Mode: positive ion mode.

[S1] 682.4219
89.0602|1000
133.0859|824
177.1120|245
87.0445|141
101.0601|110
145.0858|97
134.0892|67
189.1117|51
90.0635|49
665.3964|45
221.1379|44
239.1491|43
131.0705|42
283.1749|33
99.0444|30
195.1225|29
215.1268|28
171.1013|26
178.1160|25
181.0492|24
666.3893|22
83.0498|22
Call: C29H64NO16+; most likely C29H60O16 as [M+NH4]+. No structure assigned. Estimated probability 0.80. Retention time: 148 s.
Chance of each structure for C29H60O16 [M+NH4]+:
OCCOCCOCCOCCOCCOCCOCCOCC(O)COCCOCCOCCOCCOCCOCCO (in silico), p=0.12
COC(O)COCCOCCOCCOCCOCCOCCOCCOCCOCCOCCOCCOCCOCCO, p=0.05
OCCOCCOCCOCCOCCOCCOCC(O)CC(O)COCCOCCOCCOCCOCCOCCO (in silico), p=0.04
something else, p=0.79
Annotated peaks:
87.0445 C4H7O2+
89.0602 C4H9O2+
101.0601 C5H9O2+
131.0705 C6H11O3+
133.0859 C6H13O3+
145.0858 C7H13O3+
177.1120 C8H17O4+
189.1117 C9H17O4+
221.1379 C10H21O5+
239.1491 C10H23O6+
665.3964 C29H61O16+ (loss of NH3)

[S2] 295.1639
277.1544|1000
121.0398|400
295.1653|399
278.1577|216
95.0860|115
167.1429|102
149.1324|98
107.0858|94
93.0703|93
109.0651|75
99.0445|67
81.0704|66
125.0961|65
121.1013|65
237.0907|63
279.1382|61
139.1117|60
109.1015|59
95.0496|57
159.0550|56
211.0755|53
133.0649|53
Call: Reads as metal adduct ion. Estimated probability 0.53. Retention time: 184 s.

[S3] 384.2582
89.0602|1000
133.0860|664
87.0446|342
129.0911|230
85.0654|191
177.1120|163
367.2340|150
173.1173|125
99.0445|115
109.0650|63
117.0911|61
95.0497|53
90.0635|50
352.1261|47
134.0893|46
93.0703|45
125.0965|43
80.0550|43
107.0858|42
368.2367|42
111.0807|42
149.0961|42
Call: C17H38NO8+; most likely C17H34O8 as [M+NH4]+. No structure assigned. Estimated probability 0.78. Retention time: 163 s.
Annotated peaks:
85.0654 C5H9O+
87.0446 C4H7O2+
89.0602 C4H9O2+
93.0703 C7H9+
95.0497 C6H7O+
99.0445 C5H7O2+
107.0858 C8H11+
109.0650 C7H9O+
111.0807 C7H11O+
117.0911 C6H13O2+
125.0965 C8H13O+
129.0911 C7H13O2+
133.0860 C6H13O3+
149.0961 C10H13O+
173.1173 C9H17O3+
177.1120 C8H17O4+
367.2340 C17H35O8+ (loss of NH3)

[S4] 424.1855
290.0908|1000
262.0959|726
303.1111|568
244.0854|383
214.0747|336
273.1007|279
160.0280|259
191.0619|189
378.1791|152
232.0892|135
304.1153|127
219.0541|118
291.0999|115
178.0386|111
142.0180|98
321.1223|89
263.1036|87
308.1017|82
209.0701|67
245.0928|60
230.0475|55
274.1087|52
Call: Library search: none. Formula candidates: C16H31N3O8P+ (97% of fragment height). Retention time: 39 s.

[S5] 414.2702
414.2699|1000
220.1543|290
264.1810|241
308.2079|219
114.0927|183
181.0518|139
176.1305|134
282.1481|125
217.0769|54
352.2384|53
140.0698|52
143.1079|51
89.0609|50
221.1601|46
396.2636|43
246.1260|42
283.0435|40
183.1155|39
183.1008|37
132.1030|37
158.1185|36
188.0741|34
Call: C18H40NO9+; most likely C18H39NO9 as [M+H]+. No structure assigned. A better scan would help confirm this. Estimated probability 0.77. Retention time: 60 s.
Chance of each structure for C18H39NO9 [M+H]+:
OCCOCCOCCNCCOCCOCCOCCOCCOCCO, p=0.14
OCCOCCOCCN(CCOCCOCCO)CCOCCOCCO, p=0.08
something else, p=0.78
Annotated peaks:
132.1030 C6H14NO2+
143.1079 C8H15O2+
158.1185 C8H16NO2+
220.1543 C10H22NO4+
264.1810 C12H26NO5+
282.1481 C15H22O5+•
308.2079 C14H30NO6+
414.2699 precursor

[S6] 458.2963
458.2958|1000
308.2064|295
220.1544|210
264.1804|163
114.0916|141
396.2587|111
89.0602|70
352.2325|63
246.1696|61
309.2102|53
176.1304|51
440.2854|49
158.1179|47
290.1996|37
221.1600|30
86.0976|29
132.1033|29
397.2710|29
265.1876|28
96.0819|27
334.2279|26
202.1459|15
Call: C20H44NO10+; most likely C20H43NO10 as [M+H]+. No structure assigned. Estimated probability 0.75. Retention time: 95 s.
Annotated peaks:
89.0602 C4H9O2+
96.0819 C6H10N+
114.0916 C6H12NO+
158.1179 C8H16NO2+
220.1544 C10H22NO4+
246.1696 C12H24NO4+
264.1804 C12H26NO5+
308.2064 C14H30NO6+
352.2325 C16H34NO7+
396.2587 C18H38NO8+ (loss of C2H6O2)
440.2854 C20H42NO9+ (loss of H2O)
458.2958 precursor

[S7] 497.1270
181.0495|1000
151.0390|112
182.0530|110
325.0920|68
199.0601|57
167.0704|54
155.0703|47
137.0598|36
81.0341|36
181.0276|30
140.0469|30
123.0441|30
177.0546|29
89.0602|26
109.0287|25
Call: C22H25O13+; most likely C22H24O13 as [M+H]+. No structure assigned. Estimated probability 0.98. Retention time: 158 s.
Chance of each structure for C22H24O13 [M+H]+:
COc1cc(C(=O)OCC2OC(Oc3ccc(O)c(C(=O)O)c3)C(O)C(O)C2O)cc(OC)c1O, p=0.26
something else, p=0.74
Annotated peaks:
151.0390 C8H7O3+
155.0703 C8H11O3+
167.0704 C9H11O3+
181.0495 C9H9O4+
199.0601 C9H11O5+
325.0920 C15H17O8+

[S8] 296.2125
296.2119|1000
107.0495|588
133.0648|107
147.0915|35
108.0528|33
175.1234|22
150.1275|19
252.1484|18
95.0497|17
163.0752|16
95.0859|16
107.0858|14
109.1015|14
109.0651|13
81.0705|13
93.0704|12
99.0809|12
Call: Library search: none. Formula: undetermined. Fragments with one fitting formula: 147.0915 C9H11N2+. Retention time: 251 s.

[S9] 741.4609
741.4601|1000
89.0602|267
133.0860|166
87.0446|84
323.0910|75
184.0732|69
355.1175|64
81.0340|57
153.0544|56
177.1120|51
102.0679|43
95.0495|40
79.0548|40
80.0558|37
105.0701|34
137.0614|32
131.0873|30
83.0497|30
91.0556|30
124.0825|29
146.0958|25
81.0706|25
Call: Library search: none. Formula: undetermined. Fragments with one fitting formula: 105.0701 C8H9+, 95.0495 C6H7O+, 89.0602 C4H9O2+, 87.0446 C4H7O2+, 83.0497 C5H7O+, 81.0706 C6H9+, 81.0340 C5H5O+, 79.0548 C6H7+. Retention time: 231 s.

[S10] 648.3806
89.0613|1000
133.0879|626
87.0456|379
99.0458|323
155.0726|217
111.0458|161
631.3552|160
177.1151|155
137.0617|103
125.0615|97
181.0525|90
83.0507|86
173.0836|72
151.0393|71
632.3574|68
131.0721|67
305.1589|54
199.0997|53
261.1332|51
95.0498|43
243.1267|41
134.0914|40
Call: Tentative composition C28H58NO15+. This spectrum alone may not be enough to confirm it. Some main peaks are unassigned, so the spectrum may be mixed. Retention time: 149 s.

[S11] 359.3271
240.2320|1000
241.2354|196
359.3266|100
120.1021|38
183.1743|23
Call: Likely CCCCCCCCCCCC(=O)NCCC[N+](C)(C)CC(O)CO or a close isomer (C20H43N2O3, [M]+). Estimated probability 0.74. Retention time: 253 s.
Chance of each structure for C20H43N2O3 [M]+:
CCCCCCCCCCCC(=O)NCCC[N+](C)(C)CC(O)CO, p=0.74
something else, p=0.26
Annotated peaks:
240.2320 C15H30NO+
359.3266 precursor

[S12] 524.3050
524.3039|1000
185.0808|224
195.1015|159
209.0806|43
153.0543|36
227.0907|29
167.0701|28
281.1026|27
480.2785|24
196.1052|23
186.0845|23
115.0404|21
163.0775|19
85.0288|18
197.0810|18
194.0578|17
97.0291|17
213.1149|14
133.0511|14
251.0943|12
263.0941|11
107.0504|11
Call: C22H47NNaO11+; most likely C22H47NO11 as [M+Na]+. No structure assigned. Another ion of the same compound would help confirm this. Estimated probability 0.75. Retention time: 110 s.
Annotated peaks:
85.0288 C4H5O2+
97.0291 C5H5O2+
107.0504 C7H7O+
153.0543 C8H9O3+
167.0701 C9H11O3+
185.0808 C9H13O4+
195.1015 C11H15O3+
197.0810 C10H13O4+
209.0806 C11H13O4+
227.0907 C11H15O5+
281.1026 C14H17O6+
480.2785 C20H43NNaO10+ (loss of C2H4O)
524.3039 precursor

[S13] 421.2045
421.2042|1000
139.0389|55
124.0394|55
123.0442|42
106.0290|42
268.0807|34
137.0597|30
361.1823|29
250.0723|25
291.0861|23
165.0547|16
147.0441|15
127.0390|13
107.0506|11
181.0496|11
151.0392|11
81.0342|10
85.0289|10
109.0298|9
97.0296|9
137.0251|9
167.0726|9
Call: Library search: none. Formula: undetermined. Fragments with one fitting formula: 85.0289 C4H5O2+, 81.0342 C5H5O+. Retention time: 134 s.

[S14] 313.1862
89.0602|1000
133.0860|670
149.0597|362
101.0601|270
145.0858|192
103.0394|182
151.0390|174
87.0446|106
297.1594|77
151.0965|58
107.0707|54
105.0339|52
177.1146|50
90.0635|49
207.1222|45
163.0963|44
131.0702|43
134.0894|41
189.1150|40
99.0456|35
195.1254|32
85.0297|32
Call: Tentative composition C13H29O8+. Estimated probability 0.59. Retention time: 91 s.
Annotated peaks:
87.0446 C4H7O2+
89.0602 C4H9O2+
101.0601 C5H9O2+
103.0394 C4H7O3+
105.0339 C7H5O+
107.0707 C4H11O3+
131.0702 C6H11O3+
133.0860 C6H13O3+
145.0858 C7H13O3+
149.0597 C9H9O2+
151.0390 C8H7O3+
151.0965 C6H15O4+
163.0963 C7H15O4+
207.1222 C9H19O5+

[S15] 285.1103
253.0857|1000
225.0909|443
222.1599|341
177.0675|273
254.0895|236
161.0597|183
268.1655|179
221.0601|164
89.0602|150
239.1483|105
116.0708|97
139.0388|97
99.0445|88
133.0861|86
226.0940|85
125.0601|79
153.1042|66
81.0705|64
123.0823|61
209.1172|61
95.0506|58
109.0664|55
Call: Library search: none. Formula: undetermined. Neutral losses: CH4O to 253.0857, C2H4O2 to 225.0909. Fragments with one fitting formula: 133.0861 C6H13O3+, 125.0601 C7H9O2+, 116.0708 C5H10NO2+, 99.0445 C5H7O2+, 89.0602 C4H9O2+, 81.0705 C6H9+. Retention time: 106 s.

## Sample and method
Organism or sample type: Homo sapiens
Instrument: Q Exactive
Preparation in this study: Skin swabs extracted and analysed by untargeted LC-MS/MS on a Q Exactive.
Material: skin swab
Dataset: MS Person Group 2
MassIVE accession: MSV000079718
